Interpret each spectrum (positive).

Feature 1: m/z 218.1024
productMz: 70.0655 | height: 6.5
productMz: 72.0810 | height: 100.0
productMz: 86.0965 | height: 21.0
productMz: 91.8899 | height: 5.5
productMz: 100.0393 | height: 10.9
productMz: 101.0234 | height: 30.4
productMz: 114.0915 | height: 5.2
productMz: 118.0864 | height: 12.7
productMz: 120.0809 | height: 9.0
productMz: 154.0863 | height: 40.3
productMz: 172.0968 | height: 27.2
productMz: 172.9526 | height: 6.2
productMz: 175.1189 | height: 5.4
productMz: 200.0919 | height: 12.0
Losses from the precursor: H2O to 200.0919, CH2O2 to 172.0968, CH2O2 + H2O to 154.0863. Fragment formulas: 172.0968 C8H14NO3+, 154.0863 C8H12NO2+, 101.0234 C4H5O3+, 72.0810 C4H10N+. [M+H]+ of C9H15NO5, probably 2-(3-carboxypropanoylamino)-3-methylbutanoic acid, CC(C)C(NC(=O)CCC(=O)O)C(=O)O. Class: Carboxylic acids and derivatives. Eluted at 1.3 min.
Possible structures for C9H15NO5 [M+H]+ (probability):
2-(3-carboxypropanoylamino)-3-methylbutanoic acid, CC(C)C(NC(=O)CCC(=O)O)C(=O)O 0.70
none of these 0.30

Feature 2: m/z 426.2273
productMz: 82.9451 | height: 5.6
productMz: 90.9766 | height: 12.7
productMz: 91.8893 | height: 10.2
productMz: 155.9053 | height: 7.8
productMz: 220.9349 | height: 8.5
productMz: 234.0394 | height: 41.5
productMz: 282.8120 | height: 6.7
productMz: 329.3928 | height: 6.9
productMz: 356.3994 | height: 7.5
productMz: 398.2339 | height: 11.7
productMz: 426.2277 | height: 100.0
Losses from the precursor: CO to 398.2339. Fragment formulas: 398.2339 C24H32NO4+, 234.0394 C11H8NO5+. Tentative composition C25H32NO5+. Eluted at 5.5 min.

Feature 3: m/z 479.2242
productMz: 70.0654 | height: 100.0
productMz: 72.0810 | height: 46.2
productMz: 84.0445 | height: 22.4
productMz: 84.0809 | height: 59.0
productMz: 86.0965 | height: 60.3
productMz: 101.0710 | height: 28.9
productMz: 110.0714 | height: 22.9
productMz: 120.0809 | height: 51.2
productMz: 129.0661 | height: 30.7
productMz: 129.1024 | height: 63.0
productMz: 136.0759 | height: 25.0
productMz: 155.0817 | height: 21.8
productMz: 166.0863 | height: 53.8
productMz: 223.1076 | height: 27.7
Fragments with one fitting formula: 129.1024 C6H13N2O+, 129.0661 C5H9N2O2+, 120.0809 C8H10N+, 101.0710 C4H9N2O+, 86.0965 C5H12N+, 84.0809 C5H10N+, 72.0810 C4H10N+, 70.0654 C4H8N+. Formula candidates: C21H31N6O7+ (score 0.10, explains 100%). Eluted at 2.0 min.

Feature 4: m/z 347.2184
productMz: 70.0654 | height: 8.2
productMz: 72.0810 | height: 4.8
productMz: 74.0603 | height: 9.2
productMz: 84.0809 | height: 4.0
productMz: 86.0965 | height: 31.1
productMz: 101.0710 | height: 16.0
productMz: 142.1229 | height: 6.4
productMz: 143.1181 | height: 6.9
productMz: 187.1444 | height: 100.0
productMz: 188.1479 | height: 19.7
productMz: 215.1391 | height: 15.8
Fragments with one fitting formula: 143.1181 C7H15N2O+, 142.1229 C8H16NO+, 101.0710 C4H9N2O+, 86.0965 C5H12N+, 74.0603 C3H8NO+, 70.0654 C4H8N+. Formula candidates: C16H31N2O6+ (score 0.13, explains 84%). Eluted at 2.4 min.

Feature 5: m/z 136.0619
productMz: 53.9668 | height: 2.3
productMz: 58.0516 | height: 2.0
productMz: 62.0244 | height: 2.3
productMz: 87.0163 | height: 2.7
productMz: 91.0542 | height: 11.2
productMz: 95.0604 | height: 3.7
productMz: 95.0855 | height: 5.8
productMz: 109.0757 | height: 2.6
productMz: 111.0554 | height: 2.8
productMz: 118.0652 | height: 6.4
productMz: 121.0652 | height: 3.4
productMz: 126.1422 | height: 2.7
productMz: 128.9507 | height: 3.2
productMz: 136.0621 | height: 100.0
Tentative composition C5H6N5+. Eluted at 4.1 min.

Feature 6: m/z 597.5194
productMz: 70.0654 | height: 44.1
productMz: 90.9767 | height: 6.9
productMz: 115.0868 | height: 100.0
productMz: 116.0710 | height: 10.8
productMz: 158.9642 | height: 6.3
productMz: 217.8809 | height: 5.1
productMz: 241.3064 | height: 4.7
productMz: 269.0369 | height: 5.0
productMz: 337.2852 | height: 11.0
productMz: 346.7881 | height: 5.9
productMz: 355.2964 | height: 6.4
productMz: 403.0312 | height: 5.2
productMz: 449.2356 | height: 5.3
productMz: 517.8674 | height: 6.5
Fragments with one fitting formula: 116.0710 C5H10NO2+, 115.0868 C5H11N2O+, 70.0654 C4H8N+. Formula candidates: C35H69N2O5+ (score 0.44, explains 48%). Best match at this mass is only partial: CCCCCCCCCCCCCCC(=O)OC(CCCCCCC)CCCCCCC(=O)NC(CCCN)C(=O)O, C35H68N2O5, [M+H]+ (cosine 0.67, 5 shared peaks). Eluted at 6.8 min.

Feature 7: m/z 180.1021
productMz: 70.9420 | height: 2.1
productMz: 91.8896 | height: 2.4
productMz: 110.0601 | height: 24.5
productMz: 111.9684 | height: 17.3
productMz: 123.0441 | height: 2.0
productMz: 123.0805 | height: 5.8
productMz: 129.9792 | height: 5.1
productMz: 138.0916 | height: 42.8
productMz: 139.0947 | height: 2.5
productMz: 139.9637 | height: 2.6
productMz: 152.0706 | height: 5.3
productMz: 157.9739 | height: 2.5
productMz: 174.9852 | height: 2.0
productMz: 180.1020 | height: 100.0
Losses from the precursor: C2H4 to 152.0706, C2H2O to 138.0916. Fragments: 138.0916 C8H12NO+, 123.0805 C8H11O+, 110.0601 C6H8NO+. [M+H]+ of C10H13NO2; best candidate, uncertain: phenacetin, CCOc1ccc(NC(C)=O)cc1. Eluted at 3.1 min.
Possible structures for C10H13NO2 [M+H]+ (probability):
phenacetin, CCOc1ccc(NC(C)=O)cc1 0.68
none of these 0.32

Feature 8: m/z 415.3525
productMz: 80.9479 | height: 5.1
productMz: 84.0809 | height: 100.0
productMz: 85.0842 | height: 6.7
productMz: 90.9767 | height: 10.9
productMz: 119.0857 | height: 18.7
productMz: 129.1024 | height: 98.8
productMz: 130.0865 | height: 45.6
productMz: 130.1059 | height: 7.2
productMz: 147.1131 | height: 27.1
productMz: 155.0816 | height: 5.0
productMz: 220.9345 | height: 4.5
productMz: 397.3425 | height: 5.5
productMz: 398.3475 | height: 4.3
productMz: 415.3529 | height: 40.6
Tentatively CCCCCCCCCCCCCCC(O)CC(=O)NC(CCCCN)C(=O)O or a related isomer (C23H46N2O4, [M+H]+). Class: Carboxylic acids and derivatives. Eluted at 4.7 min.
Possible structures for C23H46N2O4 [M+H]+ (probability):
CCCCCCCCCCCCCCC(O)CC(=O)NC(CCCCN)C(=O)O 0.53
none of these 0.47

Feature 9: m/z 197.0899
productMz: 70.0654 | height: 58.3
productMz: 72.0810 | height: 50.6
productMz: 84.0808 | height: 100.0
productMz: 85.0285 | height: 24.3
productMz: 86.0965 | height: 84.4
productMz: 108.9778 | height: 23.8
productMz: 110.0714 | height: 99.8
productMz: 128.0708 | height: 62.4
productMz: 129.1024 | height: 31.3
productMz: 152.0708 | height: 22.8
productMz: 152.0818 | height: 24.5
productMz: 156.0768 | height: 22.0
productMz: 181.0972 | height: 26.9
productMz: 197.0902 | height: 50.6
Fragments with one fitting formula: 152.0818 C7H10N3O+, 129.1024 C6H13N2O+, 128.0708 C6H10NO2+, 86.0965 C5H12N+, 85.0285 C4H5O2+, 84.0808 C5H10N+, 72.0810 C4H10N+, 70.0654 C4H8N+. Eluted at 0.3 min.

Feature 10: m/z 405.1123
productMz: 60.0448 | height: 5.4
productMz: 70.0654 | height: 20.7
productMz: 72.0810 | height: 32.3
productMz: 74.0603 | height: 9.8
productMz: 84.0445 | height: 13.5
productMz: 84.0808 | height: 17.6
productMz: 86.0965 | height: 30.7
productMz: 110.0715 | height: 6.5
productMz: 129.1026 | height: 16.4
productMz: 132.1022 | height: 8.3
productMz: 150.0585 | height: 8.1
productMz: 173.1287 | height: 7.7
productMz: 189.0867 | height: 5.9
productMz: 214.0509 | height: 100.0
[2M+Na]+ of C7H13NO3S, probably N-acetyl-dl-methionine, CSCCC(NC(C)=O)C(=O)O. Class: Carboxylic acids and derivatives. Another ion of the same compound would help confirm this. Eluted at 1.1 min.

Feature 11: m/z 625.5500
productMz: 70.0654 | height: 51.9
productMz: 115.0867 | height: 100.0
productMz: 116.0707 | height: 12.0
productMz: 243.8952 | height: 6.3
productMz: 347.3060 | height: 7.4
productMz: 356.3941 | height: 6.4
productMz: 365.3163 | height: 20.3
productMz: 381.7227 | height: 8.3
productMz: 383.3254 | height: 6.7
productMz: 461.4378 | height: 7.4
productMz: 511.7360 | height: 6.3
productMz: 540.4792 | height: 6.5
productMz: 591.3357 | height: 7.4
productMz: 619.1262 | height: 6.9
C37H73N2O5+; most likely C37H72N2O5 as [M+H]+. No structure assigned. Class: Carboxylic acids and derivatives. Eluted at 7.2 min.
Possible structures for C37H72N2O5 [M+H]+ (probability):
Ornithine-containing lipid, CC(C)CCCCCCCCCCCC(=O)OC(CCCCCCCCCCCC(C)C)CC(=O)NC(CCCN)C(=O)O 0.19
CCCCCCCCCCCCCCC(CC(=O)NC(CCCN)C(=O)O)OC(=O)CCCCCCCCCCCC(C)C (in silico) 0.05
none of these 0.76

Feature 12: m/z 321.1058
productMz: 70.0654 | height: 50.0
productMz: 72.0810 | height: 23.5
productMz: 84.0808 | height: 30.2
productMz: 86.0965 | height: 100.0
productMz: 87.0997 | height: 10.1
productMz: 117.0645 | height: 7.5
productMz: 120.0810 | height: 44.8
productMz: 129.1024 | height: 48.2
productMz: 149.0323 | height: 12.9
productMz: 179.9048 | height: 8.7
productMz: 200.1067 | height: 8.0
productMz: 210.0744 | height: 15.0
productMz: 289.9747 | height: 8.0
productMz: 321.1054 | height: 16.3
Fragments with one fitting formula: 129.1024 C6H13N2O+, 120.0810 C8H10N+, 86.0965 C5H12N+, 84.0808 C5H10N+, 72.0810 C4H10N+, 70.0654 C4H8N+. Eluted at 2.7 min.

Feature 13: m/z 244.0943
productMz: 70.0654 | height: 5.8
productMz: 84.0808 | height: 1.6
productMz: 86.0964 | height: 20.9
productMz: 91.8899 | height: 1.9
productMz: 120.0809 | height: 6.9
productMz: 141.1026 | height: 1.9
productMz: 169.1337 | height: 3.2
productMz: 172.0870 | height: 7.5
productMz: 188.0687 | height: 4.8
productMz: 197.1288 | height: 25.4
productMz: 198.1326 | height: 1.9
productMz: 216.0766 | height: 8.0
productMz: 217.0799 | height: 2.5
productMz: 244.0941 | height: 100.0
Fragments: 188.0687 C9H11NNaO2+, 120.0809 C8H10N+, 86.0964 C5H12N+, 84.0808 C5H10N+, 70.0654 C4H8N+. Tentative composition C12H15NNaO3+. Eluted at 3.0 min.

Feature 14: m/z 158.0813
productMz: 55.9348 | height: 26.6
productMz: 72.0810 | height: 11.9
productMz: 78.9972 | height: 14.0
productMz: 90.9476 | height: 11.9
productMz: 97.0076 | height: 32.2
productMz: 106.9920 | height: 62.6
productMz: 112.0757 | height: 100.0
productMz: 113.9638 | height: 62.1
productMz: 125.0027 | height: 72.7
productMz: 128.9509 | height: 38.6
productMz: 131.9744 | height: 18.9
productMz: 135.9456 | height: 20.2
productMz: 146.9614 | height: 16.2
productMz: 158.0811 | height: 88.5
Losses from the precursor: CH2O2 to 112.0757, C3H2O3 to 72.0810. Peaks explained: 112.0757 C6H10NO+, 72.0810 C4H10N+. Ion formula C7H12NO3+; adduct and structure open. Possibly formed in the source. Some main peaks are unassigned, so the spectrum may be mixed. Eluted at 2.1 min.

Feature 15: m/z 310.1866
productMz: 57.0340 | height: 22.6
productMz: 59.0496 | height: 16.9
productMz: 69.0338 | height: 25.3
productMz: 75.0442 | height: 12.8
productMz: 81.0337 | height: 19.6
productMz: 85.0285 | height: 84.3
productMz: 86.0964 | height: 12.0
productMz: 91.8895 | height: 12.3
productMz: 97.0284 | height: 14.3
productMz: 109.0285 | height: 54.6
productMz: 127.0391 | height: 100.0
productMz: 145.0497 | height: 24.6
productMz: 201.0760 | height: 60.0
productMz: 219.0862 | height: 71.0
Fragments with one fitting formula: 109.0285 C6H5O2+, 97.0284 C5H5O2+, 85.0285 C4H5O2+, 81.0337 C5H5O+, 75.0442 C3H7O2+, 69.0338 C4H5O+, 59.0496 C3H7O+, 57.0340 C3H5O+. Eluted at 3.1 min.

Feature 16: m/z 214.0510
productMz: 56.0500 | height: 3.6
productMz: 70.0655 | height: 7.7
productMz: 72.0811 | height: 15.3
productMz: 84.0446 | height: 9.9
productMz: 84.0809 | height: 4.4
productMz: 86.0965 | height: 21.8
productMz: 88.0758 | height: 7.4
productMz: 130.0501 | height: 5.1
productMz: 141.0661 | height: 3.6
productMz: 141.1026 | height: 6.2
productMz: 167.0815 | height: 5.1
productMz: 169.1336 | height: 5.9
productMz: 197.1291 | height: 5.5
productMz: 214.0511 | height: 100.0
[M+Na]+ of C7H13NO3S, probably N-acetyl-dl-methionine, CSCCC(NC(C)=O)C(=O)O. Class: Carboxylic acids and derivatives. Another ion of the same compound would help confirm this. Eluted at 1.1 min.

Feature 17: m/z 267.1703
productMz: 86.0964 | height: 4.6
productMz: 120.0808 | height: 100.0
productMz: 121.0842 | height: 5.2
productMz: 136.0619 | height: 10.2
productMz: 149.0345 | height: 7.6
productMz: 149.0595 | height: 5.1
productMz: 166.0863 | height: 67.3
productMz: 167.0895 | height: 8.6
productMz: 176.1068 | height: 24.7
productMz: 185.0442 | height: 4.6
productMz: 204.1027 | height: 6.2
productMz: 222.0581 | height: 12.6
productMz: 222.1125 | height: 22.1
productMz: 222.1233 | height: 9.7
Losses from the precursor: C2H7N to 222.1125, C3H9NO2 to 176.1068. Assigned ions: 222.1125 C12H16NO3+, 176.1068 C11H14NO+, 166.0863 C9H12NO2+, 120.0808 C8H10N+. Likely 2-pentanamido-3-phenylpropanoic acid, CCCCC(=O)NC(Cc1ccccc1)C(=O)O or a close isomer (C14H19NO3, [M+NH4]+). Class: Carboxylic acids and derivatives. Eluted at 3.0 min.
Possible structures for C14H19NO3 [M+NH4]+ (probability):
2-pentanamido-3-phenylpropanoic acid, CCCCC(=O)NC(Cc1ccccc1)C(=O)O 0.41
isovalerylphenylalanine*, CC(C)CC(=O)NC(Cc1ccccc1)C(=O)O 0.07
2-methylbutyrylphenylalanine, CCC(C)C(=O)NC(Cc1ccccc1)C(=O)O 0.04
none of these 0.48

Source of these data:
Source: Akkermansia muciniphila
MS platform: Q Exactive
Preparation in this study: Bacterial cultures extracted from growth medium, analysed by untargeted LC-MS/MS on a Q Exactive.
This injection: treatment: no bile acids (control); material: bacterial culture; time: 72 h; strain: G000020225 | Akkermansia muciniphila ATCC BAA-835
Data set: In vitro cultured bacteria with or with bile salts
